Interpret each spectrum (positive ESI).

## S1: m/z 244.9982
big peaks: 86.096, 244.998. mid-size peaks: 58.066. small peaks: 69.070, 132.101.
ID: No confident match or formula. tR 1.6 min.

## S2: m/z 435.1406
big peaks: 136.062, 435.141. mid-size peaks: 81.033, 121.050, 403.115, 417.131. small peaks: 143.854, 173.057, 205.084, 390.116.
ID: Formula candidates: C21H19N6O5+ 0.38. Losses from the precursor: H2O to 417.131, CH4O to 403.115. Low-mass fragments fit 136.062 C5H6N5+, 121.050 C5H5N4+, 81.033 C5H5O+. Possible markers: 136.062 (protonated adenine). tR 1.6 min.

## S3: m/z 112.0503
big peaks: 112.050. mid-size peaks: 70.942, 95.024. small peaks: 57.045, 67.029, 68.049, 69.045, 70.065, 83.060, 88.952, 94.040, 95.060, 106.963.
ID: Likely formula C4H5N3O ([M+H]+, ion C4H6N3O+). tR 1.7 min.

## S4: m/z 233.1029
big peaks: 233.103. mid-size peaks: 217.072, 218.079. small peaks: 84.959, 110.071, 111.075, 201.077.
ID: Likely formula C11H12N4O2 ([M+H]+, ion C11H13N4O2+). tR 1.7 min.

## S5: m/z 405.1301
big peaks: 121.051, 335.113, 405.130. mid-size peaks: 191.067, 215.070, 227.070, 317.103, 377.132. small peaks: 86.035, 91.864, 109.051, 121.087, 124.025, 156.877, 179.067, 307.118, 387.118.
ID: Formula candidates: C20H17N6O4+ 0.27. Low-mass fragments fit 121.051 C5H5N4+, 109.051 C4H5N4+. tR 1.7 min.

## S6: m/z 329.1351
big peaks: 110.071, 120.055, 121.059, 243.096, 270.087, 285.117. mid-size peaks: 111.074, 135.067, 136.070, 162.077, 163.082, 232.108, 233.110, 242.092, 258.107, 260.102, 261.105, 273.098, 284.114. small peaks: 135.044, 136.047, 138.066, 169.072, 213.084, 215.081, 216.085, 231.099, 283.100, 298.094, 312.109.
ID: Low-mass fragments fit 169.072 C6H9N4O2+, 162.077 C7H8N5+, 135.067 C6H7N4+, 120.055 C6H6N3+, 110.071 C5H8N3+. Possible markers: 110.071 (histidine immonium). tR 1.7 min.

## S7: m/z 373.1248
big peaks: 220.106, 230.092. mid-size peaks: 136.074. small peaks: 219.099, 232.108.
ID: No annotation. tR 1.7 min.

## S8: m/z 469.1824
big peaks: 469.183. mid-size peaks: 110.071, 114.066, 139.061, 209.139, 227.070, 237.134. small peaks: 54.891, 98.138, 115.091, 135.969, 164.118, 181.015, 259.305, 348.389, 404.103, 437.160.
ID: Formula candidates: C22H25N6O6+ 0.08. Low-mass fragments fit 164.118 C9H14N3+, 139.061 C5H7N4O+, 114.066 C4H8N3O+, 110.071 C5H8N3+. Possible markers: 110.071 (histidine immonium). tR 1.7 min.

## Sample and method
Source given for the study: environmental samples
Acquired on: Q Exactive
Sample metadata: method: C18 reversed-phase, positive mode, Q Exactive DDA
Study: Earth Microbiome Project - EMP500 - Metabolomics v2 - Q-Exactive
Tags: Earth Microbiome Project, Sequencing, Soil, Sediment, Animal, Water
